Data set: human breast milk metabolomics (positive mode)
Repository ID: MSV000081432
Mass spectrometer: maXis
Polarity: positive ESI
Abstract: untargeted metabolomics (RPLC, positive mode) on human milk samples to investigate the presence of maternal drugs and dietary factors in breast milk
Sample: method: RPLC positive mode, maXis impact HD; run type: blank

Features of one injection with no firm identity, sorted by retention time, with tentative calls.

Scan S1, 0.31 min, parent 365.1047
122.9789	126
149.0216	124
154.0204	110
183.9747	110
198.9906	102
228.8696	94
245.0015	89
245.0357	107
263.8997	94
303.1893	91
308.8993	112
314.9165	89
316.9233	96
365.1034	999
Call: Tentative composition C12H22NaO11+. This scan alone may not settle the call.

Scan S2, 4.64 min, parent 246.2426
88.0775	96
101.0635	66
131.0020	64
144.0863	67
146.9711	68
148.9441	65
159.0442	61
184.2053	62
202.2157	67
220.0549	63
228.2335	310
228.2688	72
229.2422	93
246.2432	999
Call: Tentative composition C14H32NO2+.

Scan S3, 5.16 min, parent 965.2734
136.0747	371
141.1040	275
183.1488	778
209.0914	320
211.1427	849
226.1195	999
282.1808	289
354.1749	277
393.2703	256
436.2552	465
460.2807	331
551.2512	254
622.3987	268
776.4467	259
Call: Small ions: 141.1040 C7H13N2O+.

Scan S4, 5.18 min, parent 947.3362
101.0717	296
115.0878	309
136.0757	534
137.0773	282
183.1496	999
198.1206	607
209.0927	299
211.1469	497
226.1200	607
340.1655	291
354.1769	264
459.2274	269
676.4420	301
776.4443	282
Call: Small ions: 115.0878 C5H11N2O+, 101.0717 C4H9N2O+.

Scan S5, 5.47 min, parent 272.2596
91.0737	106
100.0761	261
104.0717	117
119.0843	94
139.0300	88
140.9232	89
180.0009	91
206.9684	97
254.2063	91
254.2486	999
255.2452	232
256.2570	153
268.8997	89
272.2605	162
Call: Likely formula C16H33NO2 ([M+H]+, ion C16H34NO2+).
Peak formulas, by exact mass: 100.0761 C5H10NO+; 104.0717 C4H10NO2+; 119.0843 C9H11+; 254.2486 C16H32NO+ (loss of H2O); 272.2605 precursor

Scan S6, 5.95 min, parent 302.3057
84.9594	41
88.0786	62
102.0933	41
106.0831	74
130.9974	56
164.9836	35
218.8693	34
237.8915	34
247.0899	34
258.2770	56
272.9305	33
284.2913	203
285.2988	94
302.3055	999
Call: Tentative composition C18H40NO2+.

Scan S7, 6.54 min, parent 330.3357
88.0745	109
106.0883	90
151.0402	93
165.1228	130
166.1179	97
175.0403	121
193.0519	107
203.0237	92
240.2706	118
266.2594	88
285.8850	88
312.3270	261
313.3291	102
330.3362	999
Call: Tentative composition C20H44NO2+. This scan alone may not settle the call.

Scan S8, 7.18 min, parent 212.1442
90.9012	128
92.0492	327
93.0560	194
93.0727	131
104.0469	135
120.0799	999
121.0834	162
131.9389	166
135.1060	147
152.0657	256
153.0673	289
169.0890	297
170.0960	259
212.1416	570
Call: Likely formula C15H17N ([M+H]+, ion C15H18N+).

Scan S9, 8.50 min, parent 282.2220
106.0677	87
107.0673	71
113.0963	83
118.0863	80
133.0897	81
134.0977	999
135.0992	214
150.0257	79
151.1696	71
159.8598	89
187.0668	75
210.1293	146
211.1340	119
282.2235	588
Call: Likely formula C20H27N ([M+H]+, ion C20H28N+). Class: Benzene and substituted derivatives.
Peak formulas, by exact mass: 134.0977 C9H12N+; 210.1293 C15H16N+ (loss of C5H12); 282.2235 precursor
Structure candidates for C20H27N [M+H]+, most likely first: DBDPA, CC(C)(C)c1ccc(Nc2ccc(C(C)(C)C)cc2)cc1 31%; not listed 69%

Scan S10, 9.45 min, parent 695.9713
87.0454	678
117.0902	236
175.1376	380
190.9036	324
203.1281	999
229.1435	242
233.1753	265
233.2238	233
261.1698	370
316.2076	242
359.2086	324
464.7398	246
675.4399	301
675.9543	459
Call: Small ions: 87.0454 C4H7O2+.

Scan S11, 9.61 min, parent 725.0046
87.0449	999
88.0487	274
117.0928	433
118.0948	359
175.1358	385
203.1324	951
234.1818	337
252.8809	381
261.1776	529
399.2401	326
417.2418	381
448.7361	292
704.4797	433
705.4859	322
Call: Small ions: 117.0928 C6H13O2+, 87.0449 C4H7O2+.

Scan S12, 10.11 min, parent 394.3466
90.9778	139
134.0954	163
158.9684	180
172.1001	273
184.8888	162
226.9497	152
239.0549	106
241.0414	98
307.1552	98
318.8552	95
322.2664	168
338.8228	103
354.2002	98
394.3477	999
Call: Composition C28H44N+; not identified further. This scan alone may not settle the call.

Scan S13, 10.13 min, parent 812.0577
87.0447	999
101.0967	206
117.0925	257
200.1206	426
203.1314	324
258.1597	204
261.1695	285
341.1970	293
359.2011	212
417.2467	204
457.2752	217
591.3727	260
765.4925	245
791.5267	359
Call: Small ions: 117.0925 C6H13O2+, 87.0447 C4H7O2+.

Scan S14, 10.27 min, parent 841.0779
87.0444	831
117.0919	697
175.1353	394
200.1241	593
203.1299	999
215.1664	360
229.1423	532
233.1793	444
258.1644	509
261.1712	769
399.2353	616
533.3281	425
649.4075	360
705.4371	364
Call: Small ions: 87.0444 C4H7O2+.

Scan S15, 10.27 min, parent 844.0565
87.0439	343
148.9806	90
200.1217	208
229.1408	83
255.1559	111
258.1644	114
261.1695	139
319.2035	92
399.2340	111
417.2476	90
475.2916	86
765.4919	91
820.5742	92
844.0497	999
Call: Small ions: 87.0439 C4H7O2+.
